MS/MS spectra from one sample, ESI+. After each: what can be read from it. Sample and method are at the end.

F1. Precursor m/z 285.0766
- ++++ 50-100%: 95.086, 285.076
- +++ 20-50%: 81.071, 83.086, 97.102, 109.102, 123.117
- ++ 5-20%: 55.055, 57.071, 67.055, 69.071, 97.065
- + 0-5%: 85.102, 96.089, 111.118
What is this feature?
Fragments with one fitting formula: 97.065 C6H9O+, 83.086 C6H11+, 81.071 C6H9+, 69.071 C5H9+, 67.055 C5H7+, 57.071 C4H9+, 55.055 C4H7+. Tentative formulas, best first: C14H15ClN2NaO+ 0.09. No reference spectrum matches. Retention time: 19.0 min.

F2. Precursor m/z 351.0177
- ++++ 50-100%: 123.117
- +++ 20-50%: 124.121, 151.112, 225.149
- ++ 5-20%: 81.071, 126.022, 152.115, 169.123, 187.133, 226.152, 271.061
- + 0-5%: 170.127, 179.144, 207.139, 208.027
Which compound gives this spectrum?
Neutral losses: SO3 to 271.061. Fragments with one fitting formula: 123.117 C9H15+, 81.071 C6H9+. Formula: undetermined. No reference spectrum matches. Retention time: 18.9 min.

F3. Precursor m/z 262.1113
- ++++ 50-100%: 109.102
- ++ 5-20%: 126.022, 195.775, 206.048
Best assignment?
Ion C11H20NO4S+, likely [M+H]+ of C11H19NO4S; structure open. Retention time: 19.3 min.
Peaks:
109.102 C8H13+
126.022 C2H8NO3S+

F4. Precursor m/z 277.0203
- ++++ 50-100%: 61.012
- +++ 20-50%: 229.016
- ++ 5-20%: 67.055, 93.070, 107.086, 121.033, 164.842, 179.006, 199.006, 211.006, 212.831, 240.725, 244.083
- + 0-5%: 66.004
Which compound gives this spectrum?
Fragments with one fitting formula: 67.055 C5H7+. Formula: undetermined. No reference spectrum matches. Retention time: 19.4 min.

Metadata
Organism or sample type: Mus musculus
Instrument: Q-Exactive
Study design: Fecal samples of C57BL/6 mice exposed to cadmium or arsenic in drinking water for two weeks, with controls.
Method: nanoLC Q-Exactive positive DDA
Time: 2 weeks exposure
Material: feces
Strain: C57BL/6
Medium: drinking water
Study: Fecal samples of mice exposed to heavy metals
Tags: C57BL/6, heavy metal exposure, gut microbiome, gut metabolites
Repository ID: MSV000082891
